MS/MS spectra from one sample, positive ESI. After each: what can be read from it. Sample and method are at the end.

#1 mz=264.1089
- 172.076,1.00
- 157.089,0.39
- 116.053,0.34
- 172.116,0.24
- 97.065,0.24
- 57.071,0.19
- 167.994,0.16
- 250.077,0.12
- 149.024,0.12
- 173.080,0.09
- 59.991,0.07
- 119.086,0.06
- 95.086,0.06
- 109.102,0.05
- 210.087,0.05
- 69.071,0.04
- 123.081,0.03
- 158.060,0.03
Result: Low-mass fragments fit 97.065 C6H9O+, 57.071 C4H9+. Formula: undetermined. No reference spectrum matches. Observed at 1517 s.

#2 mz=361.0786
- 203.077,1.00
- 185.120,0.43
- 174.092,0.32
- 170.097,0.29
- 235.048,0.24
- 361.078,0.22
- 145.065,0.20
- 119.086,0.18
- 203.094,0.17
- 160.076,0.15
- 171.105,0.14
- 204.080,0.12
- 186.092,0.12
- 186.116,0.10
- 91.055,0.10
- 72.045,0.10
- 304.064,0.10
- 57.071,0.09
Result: Low-mass fragments fit 119.086 C9H11+, 91.055 C7H7+, 72.045 C3H6NO+, 57.071 C4H9+. Formula: undetermined. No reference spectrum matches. Observed at 1517 s.

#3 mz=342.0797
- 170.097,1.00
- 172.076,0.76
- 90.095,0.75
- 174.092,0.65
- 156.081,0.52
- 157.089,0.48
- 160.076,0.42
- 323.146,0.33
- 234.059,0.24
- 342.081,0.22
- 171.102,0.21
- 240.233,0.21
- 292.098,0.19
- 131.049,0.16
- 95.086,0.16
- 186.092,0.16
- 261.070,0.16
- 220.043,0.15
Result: Low-mass fragments fit 156.081 C11H10N+, 95.086 C7H11+. Formula: undetermined. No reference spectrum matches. Observed at 1517 s.

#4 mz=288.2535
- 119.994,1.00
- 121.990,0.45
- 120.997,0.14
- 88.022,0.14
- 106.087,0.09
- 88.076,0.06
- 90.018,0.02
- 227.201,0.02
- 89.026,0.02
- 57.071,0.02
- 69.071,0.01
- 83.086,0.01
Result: Best ion formula, uncertain: C16H34NO3+. Much of the strong signal is not assigned to this ion. Observed at 1517 s.

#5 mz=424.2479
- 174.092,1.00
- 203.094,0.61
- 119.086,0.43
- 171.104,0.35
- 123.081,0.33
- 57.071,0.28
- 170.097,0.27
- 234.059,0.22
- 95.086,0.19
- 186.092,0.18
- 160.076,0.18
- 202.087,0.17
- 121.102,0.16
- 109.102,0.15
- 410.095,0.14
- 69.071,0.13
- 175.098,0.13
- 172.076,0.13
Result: Low-mass fragments fit 123.081 C8H11O+, 121.102 C9H13+, 119.086 C9H11+, 109.102 C8H13+, 95.086 C7H11+, 69.071 C5H9+, 57.071 C4H9+. Ranked ion formulas (unconfirmed): C26H34NO4+ (score 0.44, explains 88%). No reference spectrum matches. Observed at 1517 s.

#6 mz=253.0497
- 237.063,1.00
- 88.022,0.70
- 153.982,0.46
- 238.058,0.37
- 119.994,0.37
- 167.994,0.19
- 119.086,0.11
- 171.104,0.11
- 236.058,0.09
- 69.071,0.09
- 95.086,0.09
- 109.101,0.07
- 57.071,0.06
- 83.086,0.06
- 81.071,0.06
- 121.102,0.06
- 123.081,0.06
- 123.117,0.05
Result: Low-mass fragments fit 83.086 C6H11+, 81.071 C6H9+, 69.071 C5H9+, 57.071 C4H9+. Formula: undetermined. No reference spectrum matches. Observed at 1517 s.

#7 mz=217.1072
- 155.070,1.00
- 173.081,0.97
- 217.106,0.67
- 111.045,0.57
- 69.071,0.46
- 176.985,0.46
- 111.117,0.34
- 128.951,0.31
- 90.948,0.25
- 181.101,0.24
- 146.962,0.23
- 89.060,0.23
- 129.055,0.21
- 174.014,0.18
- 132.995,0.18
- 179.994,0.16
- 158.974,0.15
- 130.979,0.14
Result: Ranked ion formulas (unconfirmed): C10H17O5+ (score 0.84, explains 49%). Top candidate: [M+H]+ of C10H16O5. If C10H17O5+: peaks explained: 173.081 C8H13O4+, 155.070 C8H11O3+, 129.055 C6H9O3+, 111.117 C8H15+, 111.045 C6H7O2+, 89.060 C4H9O2+, 69.071 C5H9+. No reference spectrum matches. Observed at 1518 s.

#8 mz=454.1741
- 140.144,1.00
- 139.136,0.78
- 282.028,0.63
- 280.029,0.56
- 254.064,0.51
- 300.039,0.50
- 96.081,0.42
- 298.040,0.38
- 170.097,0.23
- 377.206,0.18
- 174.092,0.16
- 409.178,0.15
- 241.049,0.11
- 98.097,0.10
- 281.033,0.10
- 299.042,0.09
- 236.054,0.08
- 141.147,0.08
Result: Low-mass fragments fit 140.144 C9H18N+, 98.097 C6H12N+, 96.081 C6H10N+. Formula: undetermined. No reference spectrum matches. Observed at 1518 s.

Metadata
Source given for the study: environmental samples
This injection: material: fracking fluid; method: amino acid targeted analysis
Dataset: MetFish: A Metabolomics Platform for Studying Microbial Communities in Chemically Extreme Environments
